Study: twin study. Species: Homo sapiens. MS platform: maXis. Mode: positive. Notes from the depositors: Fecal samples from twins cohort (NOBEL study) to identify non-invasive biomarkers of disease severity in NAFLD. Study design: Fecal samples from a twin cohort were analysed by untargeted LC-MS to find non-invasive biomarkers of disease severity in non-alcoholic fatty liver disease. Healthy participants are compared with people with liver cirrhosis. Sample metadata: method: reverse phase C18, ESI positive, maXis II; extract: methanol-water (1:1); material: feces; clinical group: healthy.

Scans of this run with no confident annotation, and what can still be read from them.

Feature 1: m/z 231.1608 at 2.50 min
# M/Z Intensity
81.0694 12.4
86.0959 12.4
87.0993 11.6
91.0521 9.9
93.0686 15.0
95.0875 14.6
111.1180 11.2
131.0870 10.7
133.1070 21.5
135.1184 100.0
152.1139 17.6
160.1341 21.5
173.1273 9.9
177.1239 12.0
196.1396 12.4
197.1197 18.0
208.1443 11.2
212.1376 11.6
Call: Fragments with one fitting formula: 86.0959 C5H12N+, 81.0694 C6H9+.

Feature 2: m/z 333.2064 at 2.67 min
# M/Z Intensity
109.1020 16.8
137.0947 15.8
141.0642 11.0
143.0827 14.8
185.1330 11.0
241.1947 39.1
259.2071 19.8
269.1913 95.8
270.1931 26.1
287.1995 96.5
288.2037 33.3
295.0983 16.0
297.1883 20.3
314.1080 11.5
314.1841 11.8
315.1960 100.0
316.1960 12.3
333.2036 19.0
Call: C20H29O4+; most likely C20H28O4 as [M+H]+. No structure assigned.

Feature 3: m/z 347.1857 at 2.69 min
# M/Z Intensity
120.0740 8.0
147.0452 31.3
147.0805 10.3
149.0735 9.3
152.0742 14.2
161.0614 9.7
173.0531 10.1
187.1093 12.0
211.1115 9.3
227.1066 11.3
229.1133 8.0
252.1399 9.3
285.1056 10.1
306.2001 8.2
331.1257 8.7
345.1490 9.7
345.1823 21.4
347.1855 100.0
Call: Tentative composition C20H27O5+.

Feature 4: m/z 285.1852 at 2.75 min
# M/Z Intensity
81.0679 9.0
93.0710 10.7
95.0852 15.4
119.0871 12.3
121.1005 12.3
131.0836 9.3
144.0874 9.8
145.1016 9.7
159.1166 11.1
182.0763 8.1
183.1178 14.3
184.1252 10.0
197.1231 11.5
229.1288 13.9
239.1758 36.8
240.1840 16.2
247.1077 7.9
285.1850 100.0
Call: Composition C19H25O2+; not identified further.

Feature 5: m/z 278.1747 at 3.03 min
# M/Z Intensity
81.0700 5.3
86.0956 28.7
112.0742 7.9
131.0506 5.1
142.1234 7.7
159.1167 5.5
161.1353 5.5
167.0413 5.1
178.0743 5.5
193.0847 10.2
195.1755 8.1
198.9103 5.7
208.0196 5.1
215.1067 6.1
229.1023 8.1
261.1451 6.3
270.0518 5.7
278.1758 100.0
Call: C16H24NO3+; most likely C16H23NO3 as [M+H]+. No structure assigned.

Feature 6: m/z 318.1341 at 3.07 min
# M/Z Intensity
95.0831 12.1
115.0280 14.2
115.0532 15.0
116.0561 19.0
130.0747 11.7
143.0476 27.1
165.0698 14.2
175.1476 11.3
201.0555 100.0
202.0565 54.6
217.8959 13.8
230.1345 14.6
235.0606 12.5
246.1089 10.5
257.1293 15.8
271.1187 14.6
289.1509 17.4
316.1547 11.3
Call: Tentative composition C17H20NO5+. Much of the strong signal is not assigned to this ion.

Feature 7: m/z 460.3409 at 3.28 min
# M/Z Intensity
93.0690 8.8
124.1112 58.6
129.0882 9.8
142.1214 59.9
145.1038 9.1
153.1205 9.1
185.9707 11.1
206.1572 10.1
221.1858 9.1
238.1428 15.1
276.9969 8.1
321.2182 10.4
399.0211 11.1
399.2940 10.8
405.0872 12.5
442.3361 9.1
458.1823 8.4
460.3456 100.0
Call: Fragments with one fitting formula: 124.1112 C8H14N+, 93.0690 C7H9+.

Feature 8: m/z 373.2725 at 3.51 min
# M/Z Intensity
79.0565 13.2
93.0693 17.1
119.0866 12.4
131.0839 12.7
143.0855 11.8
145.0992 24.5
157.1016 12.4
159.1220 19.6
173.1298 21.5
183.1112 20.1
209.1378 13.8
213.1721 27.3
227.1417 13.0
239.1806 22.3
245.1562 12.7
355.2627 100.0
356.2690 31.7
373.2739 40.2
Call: Composition C24H37O3+; not identified further.

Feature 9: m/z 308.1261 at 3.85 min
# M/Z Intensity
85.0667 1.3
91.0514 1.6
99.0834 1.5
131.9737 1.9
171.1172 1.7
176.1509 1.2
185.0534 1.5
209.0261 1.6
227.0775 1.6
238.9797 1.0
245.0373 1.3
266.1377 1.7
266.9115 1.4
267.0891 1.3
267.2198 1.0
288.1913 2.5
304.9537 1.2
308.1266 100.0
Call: Composition C17H19NNaO3+; not identified further. This ion alone may not settle the call.

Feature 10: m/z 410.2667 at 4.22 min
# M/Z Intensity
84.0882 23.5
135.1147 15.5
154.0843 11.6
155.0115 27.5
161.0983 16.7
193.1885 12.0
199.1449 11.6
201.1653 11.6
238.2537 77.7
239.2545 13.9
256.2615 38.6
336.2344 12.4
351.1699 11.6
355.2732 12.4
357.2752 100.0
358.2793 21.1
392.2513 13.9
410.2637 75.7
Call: Tentative composition C19H41NO6P+. This scan alone may not settle the call.

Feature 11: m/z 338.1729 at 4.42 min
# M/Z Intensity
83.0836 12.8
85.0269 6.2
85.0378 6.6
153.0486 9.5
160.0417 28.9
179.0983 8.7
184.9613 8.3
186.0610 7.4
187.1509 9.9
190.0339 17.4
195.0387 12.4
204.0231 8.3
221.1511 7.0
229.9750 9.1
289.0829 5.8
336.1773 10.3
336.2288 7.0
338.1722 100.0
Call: Composition C19H25NNaO3+; not identified further. This ion alone may not settle the call.

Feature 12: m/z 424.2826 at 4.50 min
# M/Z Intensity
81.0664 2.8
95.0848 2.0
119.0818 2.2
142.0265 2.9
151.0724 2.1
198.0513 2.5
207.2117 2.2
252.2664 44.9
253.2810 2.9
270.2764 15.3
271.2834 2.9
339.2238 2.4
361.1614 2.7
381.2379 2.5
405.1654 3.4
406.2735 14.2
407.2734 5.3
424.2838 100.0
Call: Tentative composition C20H43NO6P+.

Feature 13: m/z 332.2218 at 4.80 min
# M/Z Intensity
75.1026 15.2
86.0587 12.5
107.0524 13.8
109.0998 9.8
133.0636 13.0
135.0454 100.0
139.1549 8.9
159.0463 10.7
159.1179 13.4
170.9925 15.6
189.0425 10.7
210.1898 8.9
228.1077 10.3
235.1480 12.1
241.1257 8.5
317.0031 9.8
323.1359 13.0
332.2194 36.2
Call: Tentative composition C20H30NO3+.

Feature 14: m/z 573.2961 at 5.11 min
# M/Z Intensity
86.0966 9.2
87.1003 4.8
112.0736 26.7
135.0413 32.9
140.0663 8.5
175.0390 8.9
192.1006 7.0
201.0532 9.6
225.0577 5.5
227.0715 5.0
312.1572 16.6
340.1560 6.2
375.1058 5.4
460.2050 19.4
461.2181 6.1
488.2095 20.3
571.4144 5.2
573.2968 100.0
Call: Tentative composition C34H41N2O6+.

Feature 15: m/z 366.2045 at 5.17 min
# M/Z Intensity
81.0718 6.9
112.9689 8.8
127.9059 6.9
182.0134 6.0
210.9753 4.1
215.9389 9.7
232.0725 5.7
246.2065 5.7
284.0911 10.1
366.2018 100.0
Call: Composition C21H29NNaO3+; not identified further. This ion alone may not settle the call.
